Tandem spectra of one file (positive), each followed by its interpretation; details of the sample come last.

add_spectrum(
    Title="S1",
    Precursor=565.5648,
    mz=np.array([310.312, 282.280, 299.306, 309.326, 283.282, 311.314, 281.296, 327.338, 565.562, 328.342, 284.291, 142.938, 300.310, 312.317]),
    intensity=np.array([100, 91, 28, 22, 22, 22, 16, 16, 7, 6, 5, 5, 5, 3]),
    label=["C20H40NO+", "C18H36NO+", "C18H39N2O+", "C20H41N2+", "", "", "C18H37N2+", "C20H43N2O+", "precursor", "", "", "", "", ""]
)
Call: Likely N-[2-(hexadecanoylamino)ethyl]octadecanamide, CCCCCCCCCCCCCCCCCC(=O)NCCNC(=O)CCCCCCCCCCCCCCC or a close isomer (C36H72N2O2, [M+H]+). Class: Fatty Acyls. (p = 0.73). It comes off at 9.4 min.
Ranked candidates for C36H72N2O2 [M+H]+: N-[2-(hexadecanoylamino)ethyl]octadecanamide, CCCCCCCCCCCCCCCCCC(=O)NCCNC(=O)CCCCCCCCCCCCCCC (0.73); none of these (0.27)

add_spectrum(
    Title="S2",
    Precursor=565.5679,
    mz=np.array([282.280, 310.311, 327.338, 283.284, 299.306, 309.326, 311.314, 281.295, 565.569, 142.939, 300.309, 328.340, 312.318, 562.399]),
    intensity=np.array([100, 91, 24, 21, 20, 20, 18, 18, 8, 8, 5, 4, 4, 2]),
    label=["C18H36NO+", "C20H40NO+", "C20H43N2O+", "", "C18H39N2O+", "C20H41N2+", "", "C18H37N2+", "precursor", "", "", "", "", ""]
)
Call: Likely N-[2-(hexadecanoylamino)ethyl]octadecanamide, CCCCCCCCCCCCCCCCCC(=O)NCCNC(=O)CCCCCCCCCCCCCCC or a close isomer (C36H72N2O2, [M+H]+). Class: Fatty Acyls. (p = 0.73). It comes off at 9.5 min.
Ranked candidates for C36H72N2O2 [M+H]+: N-[2-(hexadecanoylamino)ethyl]octadecanamide, CCCCCCCCCCCCCCCCCC(=O)NCCNC(=O)CCCCCCCCCCCCCCC (0.73); none of these (0.27)

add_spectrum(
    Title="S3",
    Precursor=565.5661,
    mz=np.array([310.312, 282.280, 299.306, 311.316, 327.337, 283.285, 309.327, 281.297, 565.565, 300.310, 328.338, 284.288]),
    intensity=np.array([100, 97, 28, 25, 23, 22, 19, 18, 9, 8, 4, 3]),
    label=["C20H40NO+", "C18H36NO+", "C18H39N2O+", "", "C20H43N2O+", "", "C20H41N2+", "C18H37N2+", "precursor", "", "", ""]
)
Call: Likely N-[2-(hexadecanoylamino)ethyl]octadecanamide, CCCCCCCCCCCCCCCCCC(=O)NCCNC(=O)CCCCCCCCCCCCCCC or a close isomer (C36H72N2O2, [M+H]+). Class: Fatty Acyls. (p = 0.73). It comes off at 9.5 min.
Ranked candidates for C36H72N2O2 [M+H]+: N-[2-(hexadecanoylamino)ethyl]octadecanamide, CCCCCCCCCCCCCCCCCC(=O)NCCNC(=O)CCCCCCCCCCCCCCC (0.73); none of these (0.27)

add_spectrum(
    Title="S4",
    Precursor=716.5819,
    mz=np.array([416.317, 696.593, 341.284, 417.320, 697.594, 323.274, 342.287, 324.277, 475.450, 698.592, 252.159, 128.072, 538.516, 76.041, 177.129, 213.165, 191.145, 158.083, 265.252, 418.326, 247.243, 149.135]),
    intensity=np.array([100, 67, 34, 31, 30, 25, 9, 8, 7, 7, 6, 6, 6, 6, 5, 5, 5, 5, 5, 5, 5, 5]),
    label=["C26H42NO3+", "", "C24H37O+", "", "", "C24H35+", "", "", "C32H59O2+", "", "C14H22NO3+", "C6H10NO2+", "C34H68NO3+", "C2H6NO2+", "C12H17O+", "C16H21+", "C13H19O+", "C7H12NO3+", "C18H33O+", "", "C18H31+", ""]
)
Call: C44H78NO6+; most likely C44H77NO6 as [M+H]+. No structure assigned. (p = 0.84). It comes off at 9.7 min.
Ranked candidates for C44H77NO6 [M+H]+: CCCCCCC(O)CCCCCCCCCCC(=O)OC1CCC2(C)C(CCC3C2CCC2(C)C(C(C)CCC(=O)NCC(=O)O)CCC32)C1 (in silico) (0.17); none of these (0.83)

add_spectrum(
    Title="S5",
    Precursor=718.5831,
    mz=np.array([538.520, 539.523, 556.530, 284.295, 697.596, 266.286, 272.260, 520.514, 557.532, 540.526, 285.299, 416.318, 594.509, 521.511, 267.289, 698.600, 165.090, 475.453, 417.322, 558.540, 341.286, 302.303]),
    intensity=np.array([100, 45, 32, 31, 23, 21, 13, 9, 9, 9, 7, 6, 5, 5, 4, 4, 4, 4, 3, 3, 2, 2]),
    label=["C34H68NO3+", "", "C34H70NO4+", "C18H38NO+", "", "C18H36N+", "C16H34NO2+", "C34H66NO2+", "", "", "", "", "", "C38H65+", "", "", "C10H13O2+", "", "", "", "", ""]
)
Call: Probably HexCer 34:0;O3, C40H79NO9, as [M+H]+. (p = 0.74). It comes off at 9.7 min.

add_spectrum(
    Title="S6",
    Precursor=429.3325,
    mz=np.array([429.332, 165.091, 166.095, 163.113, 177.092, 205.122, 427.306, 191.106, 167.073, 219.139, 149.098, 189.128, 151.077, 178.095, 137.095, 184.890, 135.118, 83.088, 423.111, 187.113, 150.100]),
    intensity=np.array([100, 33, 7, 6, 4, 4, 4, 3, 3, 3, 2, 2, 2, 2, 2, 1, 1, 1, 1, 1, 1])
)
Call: Ranked ion formulas (unconfirmed): C23H45N2O5+ (score 0.29, explains 85%). It comes off at 9.8 min.

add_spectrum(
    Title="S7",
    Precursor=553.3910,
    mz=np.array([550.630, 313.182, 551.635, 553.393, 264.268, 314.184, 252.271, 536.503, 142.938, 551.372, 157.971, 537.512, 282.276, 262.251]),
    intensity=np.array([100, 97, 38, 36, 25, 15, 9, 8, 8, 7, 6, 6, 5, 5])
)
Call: Ion formula probably C30H58NaO5S+. This scan alone may not settle the call. Much of the strong signal is not assigned to this ion. It comes off at 9.9 min.

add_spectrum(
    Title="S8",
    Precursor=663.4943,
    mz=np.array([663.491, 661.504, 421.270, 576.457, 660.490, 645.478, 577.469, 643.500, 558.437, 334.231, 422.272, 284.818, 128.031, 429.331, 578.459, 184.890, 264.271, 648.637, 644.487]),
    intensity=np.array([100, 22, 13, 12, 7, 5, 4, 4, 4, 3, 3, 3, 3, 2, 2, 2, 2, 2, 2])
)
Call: The ion is C36H68N2NaO7+. This scan alone may not settle the call. It comes off at 9.9 min.

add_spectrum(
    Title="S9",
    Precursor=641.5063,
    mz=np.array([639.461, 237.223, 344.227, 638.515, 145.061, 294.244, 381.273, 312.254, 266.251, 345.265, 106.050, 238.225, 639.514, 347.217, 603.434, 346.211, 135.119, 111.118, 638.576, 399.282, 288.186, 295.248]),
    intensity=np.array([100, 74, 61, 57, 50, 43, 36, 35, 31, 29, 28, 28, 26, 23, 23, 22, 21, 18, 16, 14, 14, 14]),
    label=["", "C16H29O+", "", "", "C5H9N2O3+", "C18H32NO2+", "", "C18H34NO3+", "C17H32NO+", "C19H37O5+", "C3H8NO3+", "", "", "C16H31N2O6+", "", "", "C10H15+", "C8H15+", "", "C21H39N2O5+", "", ""]
)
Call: Ion formula probably C36H69N2O7+. This scan alone may not settle the call. (p = 0.73). It comes off at 9.9 min.
Ranked candidates for C36H68N2O7 [M+H]+: Topostin D (D640), CCCCCCCCCCCCCC(CC(=O)NCC(=O)NC(CO)C(=O)O)OC(=O)CCCCCCCCCCCC(C)C (0.13); CC(C)CCCCCCCCCCCC(=O)OC(CCCCCCCCCCC(C)C)CC(=O)NCC(=O)NC(CO)C(=O)O (0.13); NAGlySer 15:0/16:0, CCCCCCCCCCCCCCC(=O)OC(CCCCCCCC)CCCCCCC(=O)NCC(=O)NC(CO)C(=O)O (0.08); none of these (0.66)

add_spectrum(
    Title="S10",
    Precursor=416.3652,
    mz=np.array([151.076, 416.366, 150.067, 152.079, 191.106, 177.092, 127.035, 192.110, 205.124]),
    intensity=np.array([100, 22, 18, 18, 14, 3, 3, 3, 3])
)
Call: Ranked ion formulas (unconfirmed): C26H46N3O+ (score 0.14, explains 70%). It comes off at 10.0 min.

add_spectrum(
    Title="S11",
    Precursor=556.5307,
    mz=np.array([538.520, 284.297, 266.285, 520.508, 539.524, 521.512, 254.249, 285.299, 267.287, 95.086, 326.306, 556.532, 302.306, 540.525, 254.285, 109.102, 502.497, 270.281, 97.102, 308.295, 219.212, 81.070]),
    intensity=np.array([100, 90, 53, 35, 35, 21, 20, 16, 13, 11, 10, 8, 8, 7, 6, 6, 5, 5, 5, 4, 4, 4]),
    label=["C34H68NO3+ loss of H2O", "C18H38NO+", "C18H36N+", "C34H66NO2+ loss of 2 H2O", "", "", "C16H32NO+", "", "", "C7H11+", "C20H40NO2+", "precursor", "C18H40NO2+", "", "C17H36N+", "C8H13+", "C34H64NO+ loss of 3 H2O", "C17H36NO+", "C7H13+", "", "", ""]
)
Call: Probably Cer 34:0;O3, C34H69NO4, as [M+H]+. (p = 0.87). It comes off at 10.1 min.

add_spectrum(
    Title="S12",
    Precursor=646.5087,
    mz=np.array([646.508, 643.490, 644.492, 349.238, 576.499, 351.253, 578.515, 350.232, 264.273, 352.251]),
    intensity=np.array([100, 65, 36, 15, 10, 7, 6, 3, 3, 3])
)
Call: Ranked ion formulas (unconfirmed): C39H68NO6+ (score 0.16, explains 94%). It comes off at 10.2 min.

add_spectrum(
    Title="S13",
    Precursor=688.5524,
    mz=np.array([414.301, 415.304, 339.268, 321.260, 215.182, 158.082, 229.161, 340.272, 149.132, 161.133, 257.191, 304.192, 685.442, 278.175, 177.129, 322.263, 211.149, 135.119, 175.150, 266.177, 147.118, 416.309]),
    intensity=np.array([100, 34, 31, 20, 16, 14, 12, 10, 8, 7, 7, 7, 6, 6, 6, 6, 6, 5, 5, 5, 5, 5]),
    label=["C26H40NO3+", "", "C24H35O+", "C24H33+", "C16H23+", "C7H12NO3+", "C16H21O+", "", "C11H17+", "C12H17+", "C18H25O+", "C18H26NO3+", "", "C16H24NO3+", "C12H17O+", "", "C16H19+", "C10H15+", "C13H19+", "C15H24NO3+", "C11H15+", ""]
)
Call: Tentatively CCCCCCCCCCCCCCCC(=O)OC1CCC2(C)C(CCC3C2CC(O)C2(C)C(C(C)CCC(=O)NCC(=O)O)CCC32)C1 or a related isomer (C42H73NO6, [M+H]+). Class: Steroids and steroid derivatives. (p = 0.59). It comes off at 10.2 min.
Ranked candidates for C42H73NO6 [M+H]+: CCCCCCCCCCCCCCCC(=O)OC1CCC2(C)C(CCC3C2CC(O)C2(C)C(C(C)CCC(=O)NCC(=O)O)CCC32)C1 (0.59); CCCCCCCCCCCCCCCC(=O)OC1CC2C(CCC3CC(O)CCC32C)C2CCC(C(C)CCC(=O)NCC(=O)O)C12C (in silico) (0.03); none of these (0.38)

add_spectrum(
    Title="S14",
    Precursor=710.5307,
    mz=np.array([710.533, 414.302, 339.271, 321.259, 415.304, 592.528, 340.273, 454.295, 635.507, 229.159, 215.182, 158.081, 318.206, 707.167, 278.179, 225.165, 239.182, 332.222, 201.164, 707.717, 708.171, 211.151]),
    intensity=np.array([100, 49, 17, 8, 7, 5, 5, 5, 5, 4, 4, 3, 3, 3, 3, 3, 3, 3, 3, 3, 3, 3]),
    label=["precursor", "", "", "", "", "", "", "C26H41NNaO4+", "", "", "C16H23+", "", "", "", "C16H24NO3+", "C17H21+", "C18H23+", "", "", "", "", "C16H19+"]
)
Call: C42H73NNaO6+; most likely C42H73NO6 as [M+Na]+. No structure assigned. Class: Steroids and steroid derivatives. Another ion of the same compound would help confirm this. (p = 0.88). It comes off at 10.2 min.

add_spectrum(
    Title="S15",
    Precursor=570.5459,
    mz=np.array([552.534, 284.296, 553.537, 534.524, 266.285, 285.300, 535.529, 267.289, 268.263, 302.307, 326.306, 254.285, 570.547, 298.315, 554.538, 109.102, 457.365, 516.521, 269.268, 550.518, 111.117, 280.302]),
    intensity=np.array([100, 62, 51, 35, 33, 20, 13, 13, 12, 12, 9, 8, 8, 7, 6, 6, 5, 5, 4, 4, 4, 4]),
    label=["C35H70NO3+ loss of H2O", "C18H38NO+", "", "C35H68NO2+ loss of 2 H2O", "C18H36N+", "", "", "", "C17H34NO+", "C18H40NO2+", "C20H40NO2+", "C17H36N+", "precursor", "", "", "C8H13+", "", "", "", "", "C8H15+", ""]
)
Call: A weak lead: Cer 35:0;O3, C35H71NO4, [M+H]+. (p = 0.52). It comes off at 10.3 min.

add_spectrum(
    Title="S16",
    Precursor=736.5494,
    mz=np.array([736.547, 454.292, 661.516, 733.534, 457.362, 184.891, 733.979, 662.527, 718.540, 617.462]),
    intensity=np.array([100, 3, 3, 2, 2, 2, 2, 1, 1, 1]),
    label=["precursor", "", "C42H70NaO4+ loss of C2H5NO2", "", "C28H50NaO3+", "", "", "", "C44H73NNaO5+ loss of H2O", ""]
)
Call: C44H75NNaO6+; most likely C44H75NO6 as [M+Na]+. No structure assigned. This scan alone may not settle the call. (p = 0.83). It comes off at 10.3 min.
Ranked candidates for C44H75NO6 [M+Na]+: CCCCCCCCC=CCCCCCCCC(=O)OC1CCC2(C)C(CCC3C2CC(O)C2(C)C(C(C)CCC(=O)NCC(=O)O)CCC32)C1 (in silico) (0.06); CCCCCCCCC=CCCCCCCCC(=O)OC1CCC2(C)C(C1)CC(O)C1C2CCC2(C)C(C(C)CCC(=O)NCC(=O)O)CCC12 (in silico) (0.04); none of these (0.90)

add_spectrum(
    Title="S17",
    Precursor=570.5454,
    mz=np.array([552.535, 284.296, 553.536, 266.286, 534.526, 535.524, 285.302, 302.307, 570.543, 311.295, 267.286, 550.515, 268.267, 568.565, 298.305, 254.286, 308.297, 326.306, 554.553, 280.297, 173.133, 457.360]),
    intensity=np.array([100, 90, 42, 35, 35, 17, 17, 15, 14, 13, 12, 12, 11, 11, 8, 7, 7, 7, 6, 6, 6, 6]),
    label=["C35H70NO3+ loss of H2O", "C18H38NO+", "", "C18H36N+", "C35H68NO2+ loss of 2 H2O", "", "", "C18H40NO2+", "precursor", "C20H39O2+", "", "", "C17H34NO+", "", "", "C17H36N+", "C20H38NO+", "C20H40NO2+", "", "C19H38N+", "C13H17+", ""]
)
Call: A weak lead: Cer 35:0;O3, C35H71NO4, [M+H]+. (p = 0.50). It comes off at 10.3 min.

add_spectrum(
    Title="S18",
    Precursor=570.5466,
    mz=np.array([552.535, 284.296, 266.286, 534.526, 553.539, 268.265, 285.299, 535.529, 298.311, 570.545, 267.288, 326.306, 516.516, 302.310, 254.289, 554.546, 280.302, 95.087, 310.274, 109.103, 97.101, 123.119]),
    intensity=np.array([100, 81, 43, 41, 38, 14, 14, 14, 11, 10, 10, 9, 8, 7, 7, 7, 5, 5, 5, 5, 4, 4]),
    label=["C35H70NO3+ loss of H2O", "C18H38NO+", "C18H36N+", "C35H68NO2+ loss of 2 H2O", "", "C17H34NO+", "", "", "C19H40NO+", "precursor", "", "C20H40NO2+", "C35H66NO+ loss of 3 H2O", "", "", "", "C19H38N+", "C7H11+", "C19H36NO2+", "C8H13+", "C7H13+", "C9H15+"]
)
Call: A weak lead: Cer 35:0;O3, C35H71NO4, [M+H]+. (p = 0.52). It comes off at 10.3 min.

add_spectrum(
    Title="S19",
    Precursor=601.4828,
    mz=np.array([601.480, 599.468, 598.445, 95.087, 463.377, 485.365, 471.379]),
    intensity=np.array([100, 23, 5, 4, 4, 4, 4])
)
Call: Ranked ion formulas (unconfirmed): C38H65O5+ (score 0.38, explains 85%). Fragments with one fitting formula: 95.087 C7H11+. It comes off at 10.4 min.

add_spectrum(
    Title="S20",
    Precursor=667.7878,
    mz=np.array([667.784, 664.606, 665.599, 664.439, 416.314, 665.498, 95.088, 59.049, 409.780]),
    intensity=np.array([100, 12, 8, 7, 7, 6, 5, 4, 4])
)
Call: Likely inorganic or metal-containing ion. This scan alone may not settle the call. (p = 0.72). It comes off at 10.4 min.

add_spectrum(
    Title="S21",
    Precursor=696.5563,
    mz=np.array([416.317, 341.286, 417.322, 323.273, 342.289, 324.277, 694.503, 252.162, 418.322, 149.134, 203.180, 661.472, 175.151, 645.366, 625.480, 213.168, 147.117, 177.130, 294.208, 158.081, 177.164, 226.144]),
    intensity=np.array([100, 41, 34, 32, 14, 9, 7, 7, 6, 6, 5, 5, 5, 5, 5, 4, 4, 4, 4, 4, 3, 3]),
    label=["C26H42NO3+", "C24H37O+", "", "C24H35+", "", "", "", "C14H22NO3+", "", "C11H17+", "C15H23+", "", "", "", "C40H65O5+ loss of C4H9N", "", "C11H15+", "", "", "", "", ""]
)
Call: Tentatively CCCCCC=CCC=CCCCCCCCC(=O)OC1CCC2(C)C(CCC3C2CCC2(C)C(C(C)CCC(=O)NCC(=O)O)CCC32)C1 or a related isomer (C44H73NO5, [M+H]+). Class: Steroids and steroid derivatives. (p = 0.68). It comes off at 10.5 min.
Ranked candidates for C44H73NO5 [M+H]+: CCCCCC=CCC=CCCCCCCCC(=O)OC1CCC2(C)C(CCC3C2CCC2(C)C(C(C)CCC(=O)NCC(=O)O)CCC32)C1 (0.68); none of these (0.32)

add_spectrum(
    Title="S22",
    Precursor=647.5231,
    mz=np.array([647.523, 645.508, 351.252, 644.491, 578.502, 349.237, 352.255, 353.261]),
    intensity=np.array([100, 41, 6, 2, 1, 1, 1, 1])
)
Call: Likely inorganic or metal-containing ion. This scan alone may not settle the call. (p = 0.76). It comes off at 10.5 min.

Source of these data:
Sample origin: Homo sapiens
MS platform: maXis
Preparation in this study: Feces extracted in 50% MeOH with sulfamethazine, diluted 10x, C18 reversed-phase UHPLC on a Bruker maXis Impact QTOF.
Sample: material: feces; method: C18 RP-UHPLC, Bruker maXis Impact; clinical group: HIV infection with opioid and methamphetamine addiction; treatment: no buffer; extract: 50% methanol
Study: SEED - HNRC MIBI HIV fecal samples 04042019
